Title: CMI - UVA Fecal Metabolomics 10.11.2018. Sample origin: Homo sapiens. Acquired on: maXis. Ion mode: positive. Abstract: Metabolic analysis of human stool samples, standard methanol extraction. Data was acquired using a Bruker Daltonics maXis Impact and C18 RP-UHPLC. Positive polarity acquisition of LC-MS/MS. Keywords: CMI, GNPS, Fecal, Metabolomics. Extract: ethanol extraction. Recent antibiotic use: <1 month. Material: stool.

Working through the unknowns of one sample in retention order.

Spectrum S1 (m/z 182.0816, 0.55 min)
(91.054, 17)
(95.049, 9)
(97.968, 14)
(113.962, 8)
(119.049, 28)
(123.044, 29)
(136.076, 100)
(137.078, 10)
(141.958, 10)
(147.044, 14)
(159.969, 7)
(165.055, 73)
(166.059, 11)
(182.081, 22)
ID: [M+H]+ of C9H11NO3: Tyrosine, NC(Cc1ccc(O)cc1)C(=O)O. Likely class: Carboxylic acids and derivatives. This scan alone may not settle the call.
Peaks:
  91.054 C7H7+ benzyl/tropylium
  95.049 C6H7O+ (*c1ccc(O)cc1)
  119.049 C8H7O+ loss of CH5NO2
  123.044 C7H7O2+ loss of C2H5NO
  136.076 C8H10NO+ tyrosine immonium
  147.044 C9H7O2+ loss of H2O + NH3
  165.055 C9H9O3+ loss of NH3
  182.081 precursor
Structure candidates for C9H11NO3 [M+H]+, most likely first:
  Tyrosine, NC(Cc1ccc(O)cc1)C(=O)O, p=91%
  not listed, p=9%

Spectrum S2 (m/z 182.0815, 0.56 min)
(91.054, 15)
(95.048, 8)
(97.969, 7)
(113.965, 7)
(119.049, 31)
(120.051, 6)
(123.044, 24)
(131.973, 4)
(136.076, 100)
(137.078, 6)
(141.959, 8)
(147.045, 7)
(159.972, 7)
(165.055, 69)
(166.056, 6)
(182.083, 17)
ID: The ion is C9H12NO3+. This scan alone may not settle the call.
Peaks:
  91.054 C7H7+ loss of C2H5NO3
  119.049 C8H7O+ loss of CH5NO2
  123.044 C7H7O2+ loss of C2H5NO
  136.076 C8H10NO+ loss of CH2O2
  165.055 C9H9O3+ loss of NH3
  182.083 precursor

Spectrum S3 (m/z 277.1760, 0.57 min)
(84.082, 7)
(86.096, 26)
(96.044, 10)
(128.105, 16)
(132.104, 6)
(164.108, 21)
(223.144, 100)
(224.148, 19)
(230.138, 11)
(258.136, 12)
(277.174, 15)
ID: Ion C12H25N2O5+, likely [M+H]+ of C12H24N2O5; structure open. Likely class: Organooxygen compounds. This scan alone may not settle the call.
Peaks:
  86.096 C5H12N+
  96.044 C5H6NO+
  164.108 C10H14NO+
  223.144 C12H19N2O2+ loss of 3 H2O
  230.138 C11H20NO4+ loss of CH5NO
  277.174 precursor
Structure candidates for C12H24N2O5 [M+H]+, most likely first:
  CC(=O)NCCCCCNCC(=O)C(O)C(O)CO (in silico), p=14%
  CC(=O)NCCCCCNCC1(O)OCC(O)C1O (in silico), p=4%
  not listed, p=82%

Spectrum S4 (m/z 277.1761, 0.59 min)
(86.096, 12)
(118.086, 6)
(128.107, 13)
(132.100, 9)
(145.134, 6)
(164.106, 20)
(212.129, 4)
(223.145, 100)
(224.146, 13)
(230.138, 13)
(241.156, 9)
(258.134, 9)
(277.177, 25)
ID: The ion is C12H25N2O5+. This scan alone may not settle the call.

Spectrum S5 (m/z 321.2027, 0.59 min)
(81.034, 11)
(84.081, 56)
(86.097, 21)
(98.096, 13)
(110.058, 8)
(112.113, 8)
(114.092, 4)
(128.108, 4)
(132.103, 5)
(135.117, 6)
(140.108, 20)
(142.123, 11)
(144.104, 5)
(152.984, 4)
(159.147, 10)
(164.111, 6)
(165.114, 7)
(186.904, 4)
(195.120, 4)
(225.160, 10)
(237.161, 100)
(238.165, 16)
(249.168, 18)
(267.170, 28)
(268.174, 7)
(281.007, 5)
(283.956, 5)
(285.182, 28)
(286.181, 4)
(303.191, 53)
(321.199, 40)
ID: Ion C14H29N2O6+, likely [M+H]+ of C14H28N2O6; structure open. Likely class: Organooxygen compounds.
Peaks:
  81.034 C5H5O+
  84.081 C5H10N+
  98.096 C6H12N+
  112.113 C7H14N+
  114.092 C6H12NO+
  135.117 C10H15+
  140.108 C8H14NO+
  142.123 C8H16NO+
  225.160 C12H21N2O2+ loss of C2H8O4
  267.170 C14H23N2O3+ loss of 3 H2O
  303.191 C14H27N2O5+ loss of H2O
  321.199 precursor
Structure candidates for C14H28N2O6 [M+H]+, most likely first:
  CCC(=O)NCCCCCNCC(=O)C(O)C(O)C(O)CO (in silico), p=16%
  CNC(CCCCNCC(=O)C(O)C(O)C(O)CO)C(C)=O, p=5%
  not listed, p=79%

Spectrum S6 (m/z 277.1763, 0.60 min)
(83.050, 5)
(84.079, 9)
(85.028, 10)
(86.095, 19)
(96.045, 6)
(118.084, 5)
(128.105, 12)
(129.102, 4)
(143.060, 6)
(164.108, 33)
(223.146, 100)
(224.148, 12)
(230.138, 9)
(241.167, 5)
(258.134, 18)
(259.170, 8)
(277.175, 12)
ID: The ion is C12H25N2O5+. This scan alone may not settle the call.

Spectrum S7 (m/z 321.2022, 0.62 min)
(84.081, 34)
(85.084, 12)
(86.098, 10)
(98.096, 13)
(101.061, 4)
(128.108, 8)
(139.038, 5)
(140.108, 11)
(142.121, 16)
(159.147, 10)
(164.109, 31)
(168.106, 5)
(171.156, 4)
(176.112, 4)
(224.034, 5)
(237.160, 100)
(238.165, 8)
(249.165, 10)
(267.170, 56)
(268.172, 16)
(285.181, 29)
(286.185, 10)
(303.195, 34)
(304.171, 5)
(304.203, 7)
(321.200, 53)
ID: Ion C14H29N2O6+, likely [M+H]+ of C14H28N2O6; structure open. This scan alone may not settle the call.
Peaks:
  84.081 C5H10N+
  98.096 C6H12N+
  139.038 C7H7O3+
  237.160 C13H21N2O2+ loss of CH8O4
  267.170 C14H23N2O3+ loss of 3 H2O
  285.181 C14H25N2O4+ loss of 2 H2O
  321.200 precursor
Structure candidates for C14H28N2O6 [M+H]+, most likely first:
  CCC(=O)NCCCCCNCC(=O)C(O)C(O)C(O)CO (in silico), p=18%
  not listed, p=82%

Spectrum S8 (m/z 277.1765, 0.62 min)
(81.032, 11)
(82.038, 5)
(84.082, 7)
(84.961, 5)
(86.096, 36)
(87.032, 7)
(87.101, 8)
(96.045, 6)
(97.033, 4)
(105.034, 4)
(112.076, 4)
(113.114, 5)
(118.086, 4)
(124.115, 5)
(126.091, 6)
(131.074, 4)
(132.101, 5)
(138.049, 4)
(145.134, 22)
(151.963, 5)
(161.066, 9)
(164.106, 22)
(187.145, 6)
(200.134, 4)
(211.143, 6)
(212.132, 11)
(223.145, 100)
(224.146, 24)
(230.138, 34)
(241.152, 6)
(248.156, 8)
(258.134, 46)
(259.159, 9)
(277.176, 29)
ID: Ion formula probably C12H25N2O5+. This scan alone may not settle the call.

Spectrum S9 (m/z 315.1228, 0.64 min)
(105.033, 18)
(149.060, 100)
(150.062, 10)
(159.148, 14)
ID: Tentatively Diethylene glycol dibenzoate, O=C(OCCOCCOC(=O)c1ccccc1)c1ccccc1 (C18H18O5, [M+H]+). This scan alone may not settle the call.
Peaks:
  105.033 C7H5O+
  149.060 C9H9O2+
Structure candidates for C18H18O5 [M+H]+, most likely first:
  Diethylene glycol dibenzoate, O=C(OCCOCCOC(=O)c1ccccc1)c1ccccc1, p=56%
  2,2'-[Oxybis(2,1-ethanediyloxy)]dibenzaldehyde, O=Cc1ccccc1OCCOCCOc1ccccc1C=O, p=6%
  not listed, p=38%

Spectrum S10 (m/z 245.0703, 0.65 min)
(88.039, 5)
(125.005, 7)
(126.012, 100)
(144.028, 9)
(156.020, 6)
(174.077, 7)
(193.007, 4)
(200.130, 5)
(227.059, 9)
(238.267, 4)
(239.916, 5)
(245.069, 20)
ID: Ion C8H13N4O3S+, likely [M+H]+ of C8H12N4O3S; structure open.
Peaks:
  88.039 C3H6NO2+
  125.005 C6H5OS+
  126.012 C4H4N3S+
  227.059 C8H11N4O2S+ loss of H2O
  245.069 precursor
Structure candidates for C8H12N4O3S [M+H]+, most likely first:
  Nc1nc(C(=NO)C(=O)NCCCO)cs1 (in silico), p=8%
  CON=C(C(=O)NCCO)c1csc(N)n1, p=4%
  not listed, p=88%

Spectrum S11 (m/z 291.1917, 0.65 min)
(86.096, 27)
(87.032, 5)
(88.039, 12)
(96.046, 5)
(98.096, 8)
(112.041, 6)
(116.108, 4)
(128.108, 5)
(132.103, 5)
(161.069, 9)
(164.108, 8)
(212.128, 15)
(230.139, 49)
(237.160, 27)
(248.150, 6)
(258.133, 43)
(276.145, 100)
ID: Mass differences fit 3 H2O to 237.160. Small ions: 98.096 C6H12N+, 88.039 C3H6NO2+.

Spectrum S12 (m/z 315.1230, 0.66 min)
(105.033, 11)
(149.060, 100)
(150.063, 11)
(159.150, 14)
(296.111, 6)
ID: Tentatively Diethylene glycol dibenzoate, O=C(OCCOCCOC(=O)c1ccccc1)c1ccccc1 or a related isomer (C18H18O5, [M+H]+). This scan alone may not settle the call.
Peaks:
  105.033 C7H5O+
  149.060 C9H9O2+
Structure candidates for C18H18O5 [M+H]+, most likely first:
  Diethylene glycol dibenzoate, O=C(OCCOCCOC(=O)c1ccccc1)c1ccccc1, p=46%
  not listed, p=54%

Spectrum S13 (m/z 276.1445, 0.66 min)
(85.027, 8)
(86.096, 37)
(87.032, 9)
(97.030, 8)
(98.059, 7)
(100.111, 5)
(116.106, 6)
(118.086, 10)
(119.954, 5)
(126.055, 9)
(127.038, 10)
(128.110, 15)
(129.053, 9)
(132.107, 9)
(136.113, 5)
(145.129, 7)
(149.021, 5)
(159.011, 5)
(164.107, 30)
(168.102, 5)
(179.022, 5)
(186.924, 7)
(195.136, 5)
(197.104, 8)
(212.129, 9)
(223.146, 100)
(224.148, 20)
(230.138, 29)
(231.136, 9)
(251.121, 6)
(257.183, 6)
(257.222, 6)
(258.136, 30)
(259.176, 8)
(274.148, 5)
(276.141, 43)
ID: Ion formula probably C12H22NO6+.

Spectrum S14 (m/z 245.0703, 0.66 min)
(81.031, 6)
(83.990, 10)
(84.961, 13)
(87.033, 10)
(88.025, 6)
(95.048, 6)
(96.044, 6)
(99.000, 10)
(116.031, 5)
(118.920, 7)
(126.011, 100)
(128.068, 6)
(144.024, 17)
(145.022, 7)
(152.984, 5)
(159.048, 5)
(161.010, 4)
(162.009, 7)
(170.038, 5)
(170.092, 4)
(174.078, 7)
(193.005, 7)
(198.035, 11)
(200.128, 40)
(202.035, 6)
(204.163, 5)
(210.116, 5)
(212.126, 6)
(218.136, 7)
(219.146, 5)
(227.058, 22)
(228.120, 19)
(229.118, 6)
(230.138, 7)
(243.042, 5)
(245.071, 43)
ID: Ion C8H13N4O3S+, likely [M+H]+ of C8H12N4O3S; structure open. This scan alone may not settle the call.
Peaks:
  83.990 C3H2NS+
  96.044 C5H6NO+
  99.000 C3H3N2S+
  126.011 C4H4N3S+
  170.038 C6H8N3OS+ loss of C2H5NO2
  170.092 C7H12N3O2+ loss of CHNOS
  245.071 precursor

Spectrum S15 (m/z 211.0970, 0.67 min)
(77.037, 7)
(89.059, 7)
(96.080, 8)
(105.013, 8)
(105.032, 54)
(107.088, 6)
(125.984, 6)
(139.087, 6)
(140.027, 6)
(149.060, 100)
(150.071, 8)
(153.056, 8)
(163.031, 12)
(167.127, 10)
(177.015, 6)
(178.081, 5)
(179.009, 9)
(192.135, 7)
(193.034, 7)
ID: Tentatively 2-(2-Hydroxyethoxy)ethyl benzoate, O=C(OCCOCCO)c1ccccc1 (C11H14O4, [M+H]+).
Peaks:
  89.059 C4H9O2+
  149.060 C9H9O2+ loss of C2H6O2
Structure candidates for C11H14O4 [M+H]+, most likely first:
  2-(2-Hydroxyethoxy)ethyl benzoate, O=C(OCCOCCO)c1ccccc1, p=56%
  not listed, p=44%

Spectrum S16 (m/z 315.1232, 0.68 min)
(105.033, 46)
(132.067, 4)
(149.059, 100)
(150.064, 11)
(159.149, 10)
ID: [M+H]+ of C18H18O5, probably Diethylene glycol dibenzoate, O=C(OCCOCCOC(=O)c1ccccc1)c1ccccc1. This scan alone may not settle the call.
Peaks:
  105.033 C7H5O+ benzoyl
  149.059 C9H9O2+ (*CCOC(=O)c1ccccc1)
Structure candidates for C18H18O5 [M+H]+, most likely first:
  Diethylene glycol dibenzoate, O=C(OCCOCCOC(=O)c1ccccc1)c1ccccc1, p=87%
  not listed, p=13%
